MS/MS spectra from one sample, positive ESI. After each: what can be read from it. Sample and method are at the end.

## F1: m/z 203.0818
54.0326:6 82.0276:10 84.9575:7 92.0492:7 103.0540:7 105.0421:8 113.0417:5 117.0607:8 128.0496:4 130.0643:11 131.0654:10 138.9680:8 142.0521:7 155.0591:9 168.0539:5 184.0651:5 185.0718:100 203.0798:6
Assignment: [M+H]+ of C11H10N2O2, probably Vasicinone, O=c1c2ccccc2nc2n1CCC2O. Likely class: Diazanaphthalenes. This scan alone may not settle the call. (p = 0.83). Elutes at 15.4 min.
Annotated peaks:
- 203.0798 C11H11N2O2+ (precursor)
- 185.0718 C11H9N2O+ (H2O lost)
- 130.0643 C9H8N+ (C2H3NO2 lost)
- 128.0496 C9H6N+ (C2H5NO2 lost)
- 103.0540 C8H7+ (C3H4N2O2 lost)
- 92.0492 C6H6N+ (C5H5NO2 lost)
Possible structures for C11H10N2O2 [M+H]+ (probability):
- 0.83 Vasicinone, O=c1c2ccccc2nc2n1CCC2O
- 0.17 not listed

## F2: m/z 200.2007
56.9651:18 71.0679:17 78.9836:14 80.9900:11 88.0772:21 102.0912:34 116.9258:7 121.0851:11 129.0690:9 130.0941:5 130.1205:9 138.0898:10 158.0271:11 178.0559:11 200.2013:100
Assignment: Likely formula C12H25NO ([M+H]+, ion C12H26NO+). Elutes at 15.5 min.

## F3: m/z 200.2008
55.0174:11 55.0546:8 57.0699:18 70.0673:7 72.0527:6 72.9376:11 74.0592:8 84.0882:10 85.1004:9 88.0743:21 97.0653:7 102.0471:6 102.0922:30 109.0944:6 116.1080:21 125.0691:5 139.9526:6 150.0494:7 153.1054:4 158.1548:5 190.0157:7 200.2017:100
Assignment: Likely formula C12H25NO ([M+H]+, ion C12H26NO+). (p = 0.88). Elutes at 15.5 min.
Annotated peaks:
- 200.2017 C12H26NO+ (precursor)
- 158.1548 C9H20NO+ (C3H6 lost)
- 116.1080 C6H14NO+ (C6H12 lost)
- 102.0922 C5H12NO+ (C7H14 lost)
- 97.0653 C6H9O+ (C6H17N lost)
- 85.1004 C6H13+ (C6H13NO lost)
- 74.0592 C3H8NO+ (C9H18 lost)
- 57.0699 C4H9+ (C8H17NO lost)
- 55.0546 C4H7+ (C8H19NO lost)
- 55.0174 C3H3O+ (C9H23N lost)
Possible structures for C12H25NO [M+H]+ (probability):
- 0.36 Dodecanamide, CCCCCCCCCCCC(N)=O
- 0.64 not listed

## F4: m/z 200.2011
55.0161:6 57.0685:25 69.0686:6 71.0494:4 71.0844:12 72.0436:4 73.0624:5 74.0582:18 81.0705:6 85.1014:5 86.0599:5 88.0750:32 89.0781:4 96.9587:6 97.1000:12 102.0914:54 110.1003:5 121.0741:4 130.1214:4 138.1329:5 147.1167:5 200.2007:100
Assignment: Likely formula C12H25NO ([M+H]+, ion C12H26NO+). This scan alone may not settle the call. (p = 0.86). Elutes at 15.5 min.
Annotated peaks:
- 200.2007 C12H26NO+ (precursor)
- 102.0914 C5H12NO+ (C7H14 lost)
- 88.0750 C4H10NO+ (C8H16 lost)
- 86.0599 C4H8NO+ (C8H18 lost)
- 85.1014 C6H13+ (C6H13NO lost)
- 81.0705 C6H9+ (C6H17NO lost)
- 72.0436 C3H6NO+ (C9H20 lost)
- 71.0494 C4H7O+ (C8H19N lost)
Possible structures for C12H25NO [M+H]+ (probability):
- 0.42 Dodecanamide, CCCCCCCCCCCC(N)=O
- 0.58 not listed

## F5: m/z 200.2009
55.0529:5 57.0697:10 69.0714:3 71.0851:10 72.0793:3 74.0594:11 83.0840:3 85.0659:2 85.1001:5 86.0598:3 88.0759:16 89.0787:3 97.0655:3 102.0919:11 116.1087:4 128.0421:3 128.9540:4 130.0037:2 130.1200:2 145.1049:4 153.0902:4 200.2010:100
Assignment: The ion is C12H26NO+. This scan alone may not settle the call. Elutes at 15.5 min.

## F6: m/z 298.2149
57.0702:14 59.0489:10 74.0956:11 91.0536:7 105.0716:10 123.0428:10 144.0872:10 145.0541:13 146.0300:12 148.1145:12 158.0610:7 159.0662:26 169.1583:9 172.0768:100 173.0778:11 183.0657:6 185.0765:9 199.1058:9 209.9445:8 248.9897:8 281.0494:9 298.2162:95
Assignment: Tentatively CCCCCCCCC=CCc1cc(=O)c2ccccc2[nH]1 or a related isomer (C20H27NO, [M+H]+). Likely class: Quinolines and derivatives. This scan alone may not settle the call. (p = 0.60). Elutes at 15.5 min.
Annotated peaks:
- 298.2162 C20H28NO+ (precursor)
- 172.0768 C11H10NO+ (C9H18 lost)
- 169.1583 C11H21O+ (C9H7N lost)
- 158.0610 C10H8NO+ (C10H20 lost)
- 91.0536 C7H7+
- 74.0956 C4H12N+
- 59.0489 C3H7O+
- 57.0702 C4H9+
Possible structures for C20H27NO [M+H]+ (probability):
- 0.43 CCCCCCCCC=CCc1cc(=O)c2ccccc2[nH]1
- 0.04 2-[(E)-dec-1-enyl]-1-methylquinolin-4-one, CCCCCCCCC=Cc1cc(=O)c2ccccc2n1C
- 0.04 2-octyl-1-prop-1-enylquinolin-4-one, CC=Cn1c(CCCCCCCC)cc(=O)c2ccccc21
- 0.49 not listed

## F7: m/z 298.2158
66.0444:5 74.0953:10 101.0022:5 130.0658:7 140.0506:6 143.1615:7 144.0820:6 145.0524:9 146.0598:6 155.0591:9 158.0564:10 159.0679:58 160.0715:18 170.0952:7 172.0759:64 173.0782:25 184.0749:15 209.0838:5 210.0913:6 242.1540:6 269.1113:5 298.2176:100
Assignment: Tentatively CCCCCCCCC=CCc1cc(=O)c2ccccc2[nH]1 or a related isomer (C20H27NO, [M+H]+). Likely class: Quinolines and derivatives. This scan alone may not settle the call. (p = 0.63). Elutes at 15.6 min.
Annotated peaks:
- 298.2176 C20H28NO+ (precursor)
- 242.1540 C16H20NO+ (C4H8 lost)
- 184.0749 C12H10NO+ (C8H18 lost)
- 172.0759 C11H10NO+ (C9H18 lost)
- 159.0679 C10H9NO+•
- 146.0598 C9H8NO+ (C11H20 lost)
- 145.0524 C9H7NO+•
- 130.0658 C9H8N+ (C11H20O lost)
Possible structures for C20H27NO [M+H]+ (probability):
- 0.47 CCCCCCCCC=CCc1cc(=O)c2ccccc2[nH]1
- 0.05 2-[(E)-dec-1-enyl]-1-methylquinolin-4-one, CCCCCCCCC=Cc1cc(=O)c2ccccc2n1C
- 0.04 2-octyl-1-prop-1-enylquinolin-4-one, CC=Cn1c(CCCCCCCC)cc(=O)c2ccccc21
- 0.44 not listed

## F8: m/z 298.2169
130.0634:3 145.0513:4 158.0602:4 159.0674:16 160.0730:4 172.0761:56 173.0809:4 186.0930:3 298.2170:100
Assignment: Likely formula C20H27NO ([M+H]+, ion C20H28NO+). This scan alone may not settle the call. (p = 0.77). Elutes at 15.6 min.
Annotated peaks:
- 298.2170 C20H28NO+ (precursor)
- 172.0761 C11H10NO+ (C9H18 lost)
- 159.0674 C10H9NO+•
- 158.0602 C10H8NO+ (C10H20 lost)

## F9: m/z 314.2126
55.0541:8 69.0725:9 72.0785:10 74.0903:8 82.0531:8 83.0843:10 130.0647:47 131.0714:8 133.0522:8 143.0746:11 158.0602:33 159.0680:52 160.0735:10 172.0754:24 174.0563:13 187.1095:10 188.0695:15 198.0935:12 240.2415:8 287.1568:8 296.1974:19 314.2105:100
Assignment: Best ion formula, uncertain: C20H28NO2+. Elutes at 15.6 min.

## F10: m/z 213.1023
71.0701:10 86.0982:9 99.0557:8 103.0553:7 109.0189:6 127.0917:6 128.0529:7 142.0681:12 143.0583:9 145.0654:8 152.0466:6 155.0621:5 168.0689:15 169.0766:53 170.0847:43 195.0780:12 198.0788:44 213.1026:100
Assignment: Likely formula C13H12N2O ([M+H]+, ion C13H13N2O+). This scan alone may not settle the call. (p = 0.86). Elutes at 15.6 min.
Annotated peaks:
- 213.1026 C13H13N2O+ (precursor)
- 198.0788 C12H10N2O+•
- 170.0847 C11H10N2+•
- 169.0766 C11H9N2+ (C2H4O lost)
- 168.0689 C11H8N2+•
- 145.0654 C10H9O+ (C3H4N2 lost)
- 103.0553 C8H7+ (C5H6N2O lost)
- 99.0557 C4H7N2O+ (C9H6 lost)
Possible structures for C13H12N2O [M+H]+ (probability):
- 0.35 Harmine, COc1ccc2c(c1)[nH]c1c(C)nccc12
- 0.20 6-Methoxyharman, COc1ccc2[nH]c3c(C)nccc3c2c1
- 0.05 7-methoxy-4-methyl-5H-pyrido[3,2-b]indole, COc1ccc2c(c1)[nH]c1c(C)ccnc12
- 0.03 7-methoxy-1-methyl-5H-pyrido[4,3-b]indole, COc1ccc2c(c1)[nH]c1ccnc(C)c12
- 0.37 not listed

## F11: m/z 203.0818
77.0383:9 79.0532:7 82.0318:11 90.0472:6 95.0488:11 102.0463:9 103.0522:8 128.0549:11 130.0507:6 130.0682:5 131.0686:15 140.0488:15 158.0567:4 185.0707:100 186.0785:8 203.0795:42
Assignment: [M+H]+ of C11H10N2O2, probably Vasicinone, O=c1c2ccccc2nc2n1CCC2O. Likely class: Diazanaphthalenes. This scan alone may not settle the call. (p = 0.82). Elutes at 15.6 min.
Annotated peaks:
- 203.0795 C11H11N2O2+ (precursor)
- 185.0707 C11H9N2O+ (H2O lost)
- 140.0488 C10H6N+ (CH5NO2 lost)
- 95.0488 C6H7O+ (C5H4N2O lost)
- 77.0383 C6H5+ phenyl
Possible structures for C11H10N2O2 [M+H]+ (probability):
- 0.82 Vasicinone, O=c1c2ccccc2nc2n1CCC2O
- 0.18 not listed

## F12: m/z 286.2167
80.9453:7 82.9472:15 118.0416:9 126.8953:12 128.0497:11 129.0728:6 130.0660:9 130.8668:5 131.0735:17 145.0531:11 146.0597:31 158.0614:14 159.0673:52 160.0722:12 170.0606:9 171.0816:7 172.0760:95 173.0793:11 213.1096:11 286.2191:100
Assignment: Formula candidates: C19H28NO+ (score 0.73, explains 45%). If right, neutral C19H27NO, [M+H]+. Assuming C19H28NO+: peaks explained: 172.0760 C11H10NO+, 146.0597 C9H8NO+, 130.0660 C9H8N+, 128.0497 C9H6N+. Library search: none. Elutes at 15.6 min.

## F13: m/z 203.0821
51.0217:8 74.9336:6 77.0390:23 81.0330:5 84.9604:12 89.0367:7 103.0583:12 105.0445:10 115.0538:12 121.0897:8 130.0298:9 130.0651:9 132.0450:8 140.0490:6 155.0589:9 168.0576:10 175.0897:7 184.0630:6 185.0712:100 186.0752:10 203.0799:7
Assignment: Likely Vasicinone, O=c1c2ccccc2nc2n1CCC2O or a close isomer (C11H10N2O2, [M+H]+). Likely class: Diazanaphthalenes. (p = 0.89). Elutes at 15.7 min.
Annotated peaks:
- 203.0799 C11H11N2O2+ (precursor)
- 185.0712 C11H9N2O+ (H2O lost)
- 140.0490 C10H6N+ (CH5NO2 lost)
- 132.0450 C8H6NO+ (C3H5NO lost)
- 130.0651 C9H8N+ (C2H3NO2 lost)
- 115.0538 C9H7+ (C2H4N2O2 lost)
- 105.0445 C6H5N2+ (C5H6O2 lost)
- 81.0330 C5H5O+ (C6H6N2O lost)
- 77.0390 C6H5+ (C5H6N2O2 lost)
Possible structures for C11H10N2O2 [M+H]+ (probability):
- 0.42 Vasicinone, O=c1c2ccccc2nc2n1CCC2O
- 0.58 not listed

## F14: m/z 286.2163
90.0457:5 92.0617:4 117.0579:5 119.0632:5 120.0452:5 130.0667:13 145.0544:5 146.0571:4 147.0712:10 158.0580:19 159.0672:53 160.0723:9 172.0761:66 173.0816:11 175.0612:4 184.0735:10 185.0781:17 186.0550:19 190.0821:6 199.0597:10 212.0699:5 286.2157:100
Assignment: Likely formula C19H27NO ([M+H]+, ion C19H28NO+). Likely class: Quinolines and derivatives. This scan alone may not settle the call. (p = 0.87). Elutes at 15.7 min.
Annotated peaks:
- 286.2157 C19H28NO+ (precursor)
- 172.0761 C11H10NO+ (C8H18 lost)
- 159.0672 C10H9NO+•
- 120.0452 C7H6NO+ (C12H22 lost)
Possible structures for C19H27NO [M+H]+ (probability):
- 0.43 2-Decyl-1H-quinolin-4-one, CCCCCCCCCCc1cc(=O)c2ccccc2[nH]1
- 0.57 not listed

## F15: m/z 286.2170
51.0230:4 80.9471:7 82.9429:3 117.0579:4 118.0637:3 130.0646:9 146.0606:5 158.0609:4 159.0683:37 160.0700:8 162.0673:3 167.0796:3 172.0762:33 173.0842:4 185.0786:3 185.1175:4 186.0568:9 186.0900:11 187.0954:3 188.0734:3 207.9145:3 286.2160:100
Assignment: Likely formula C19H27NO ([M+H]+, ion C19H28NO+). Likely class: Quinolines and derivatives. This scan alone may not settle the call. (p = 0.91). Elutes at 15.7 min.
Annotated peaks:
- 286.2160 C19H28NO+ (precursor)
- 173.0842 C11H11NO+•
- 172.0762 C11H10NO+ (C8H18 lost)
- 159.0683 C10H9NO+•
- 158.0609 C10H8NO+ (C9H20 lost)
- 146.0606 C9H8NO+ (C10H20 lost)
- 130.0646 C9H8N+ (C10H20O lost)
- 51.0230 C4H3+
Possible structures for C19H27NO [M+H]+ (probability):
- 0.34 2-Decyl-1H-quinolin-4-one, CCCCCCCCCCc1cc(=O)c2ccccc2[nH]1
- 0.66 not listed

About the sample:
Sample origin: Pseudomonas aeruginosa
Mass spectrometer: timsTOF Pro
Method: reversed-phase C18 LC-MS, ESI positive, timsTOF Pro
Extract: methanol
Material: bacterial cell pellet
Strain: isolate ZG8510487
Time: grown to OD600 about 2
Medium: LB medium
Title: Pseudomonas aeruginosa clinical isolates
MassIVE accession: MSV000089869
